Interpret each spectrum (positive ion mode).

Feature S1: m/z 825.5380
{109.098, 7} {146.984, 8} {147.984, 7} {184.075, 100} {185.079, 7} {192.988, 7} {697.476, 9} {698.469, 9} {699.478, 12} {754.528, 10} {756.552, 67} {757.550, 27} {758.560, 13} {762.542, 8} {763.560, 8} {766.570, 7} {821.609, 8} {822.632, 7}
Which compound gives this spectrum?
A weak lead: PC 36:7;O2, C44H74NO10P, [M+NH4]+. Estimated probability 0.57. tR 12.9 min.
Peak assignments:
192.988: C5H6O6P+

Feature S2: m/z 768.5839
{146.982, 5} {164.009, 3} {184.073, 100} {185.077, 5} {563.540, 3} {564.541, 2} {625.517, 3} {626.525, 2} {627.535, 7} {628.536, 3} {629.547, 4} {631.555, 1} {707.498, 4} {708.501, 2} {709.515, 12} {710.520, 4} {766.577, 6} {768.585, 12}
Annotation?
Likely the lipid PC O-36:4 (C44H82NO7P, [M+H]+). Estimated probability 0.89. tR 13.2 min.
Peak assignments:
768.585: C44H83NO7P+ (precursor)
709.515: C41H74O7P+ loss of C3H9N
629.547: C41H73O4+
627.535: C41H71O4+

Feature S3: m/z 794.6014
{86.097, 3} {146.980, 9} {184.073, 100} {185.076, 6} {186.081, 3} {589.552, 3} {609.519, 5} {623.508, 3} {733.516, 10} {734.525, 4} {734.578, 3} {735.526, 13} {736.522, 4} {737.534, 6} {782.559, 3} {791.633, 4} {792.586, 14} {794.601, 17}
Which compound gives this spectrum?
C46H85NO7P+; most likely C46H84NO7P as [M+H]+. No structure assigned. Class: Glycerophospholipids. A better scan would help confirm this. Estimated probability 0.78. tR 13.1 min.
Peak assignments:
794.601: C46H85NO7P+ (precursor)
735.526: C43H76O7P+ loss of C3H9N

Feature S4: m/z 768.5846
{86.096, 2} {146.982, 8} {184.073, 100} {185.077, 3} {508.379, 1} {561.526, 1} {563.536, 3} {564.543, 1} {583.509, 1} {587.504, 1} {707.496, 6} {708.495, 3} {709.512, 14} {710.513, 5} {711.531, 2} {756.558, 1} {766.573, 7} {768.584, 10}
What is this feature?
Likely the lipid PC O-36:4 (C44H82NO7P, [M+H]+). A better scan would help confirm this. Estimated probability 0.77. tR 13.1 min.
Peak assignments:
768.584: C44H83NO7P+ (precursor)
709.512: C41H74O7P+ loss of C3H9N

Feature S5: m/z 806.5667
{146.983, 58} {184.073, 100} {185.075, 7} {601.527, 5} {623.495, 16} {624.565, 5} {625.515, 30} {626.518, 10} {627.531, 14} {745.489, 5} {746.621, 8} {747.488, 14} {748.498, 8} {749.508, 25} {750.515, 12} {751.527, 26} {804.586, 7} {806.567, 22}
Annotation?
A weak lead: PC 38:6, C46H80NO8P, [M+H]+. Estimated probability 0.59. tR 13.3 min.
Peak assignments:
806.567: C46H81NO8P+ (precursor)
751.527: C43H76O8P+ loss of C3H5N
749.508: C43H74O8P+ loss of C3H7N
747.488: C43H72O8P+ loss of C3H9N
627.531: C41H71O4+

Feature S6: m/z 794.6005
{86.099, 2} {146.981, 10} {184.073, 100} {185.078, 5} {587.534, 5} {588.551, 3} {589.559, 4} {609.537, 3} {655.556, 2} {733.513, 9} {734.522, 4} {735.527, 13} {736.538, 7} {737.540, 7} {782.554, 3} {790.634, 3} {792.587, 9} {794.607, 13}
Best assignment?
C46H85NO7P+; most likely C46H84NO7P as [M+H]+. No structure assigned. Class: Glycerophospholipids. A better scan would help confirm this. Estimated probability 0.78. tR 13.1 min.
Peak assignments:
794.607: C46H85NO7P+ (precursor)
737.540: C43H78O7P+ loss of C3H7N
735.527: C43H76O7P+ loss of C3H9N
589.559: C39H73O3+

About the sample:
Source: Homo sapiens
Instrument: maXis
Sample metadata: blank or medium control
Run details: method: Bruker maXis Impact II, C18 reversed-phase LC-MS/MS; extract: ethyl acetate and methanol; clinical group: cystic fibrosis; material: sputum
Study: Longitudinal CF Sputum Samples
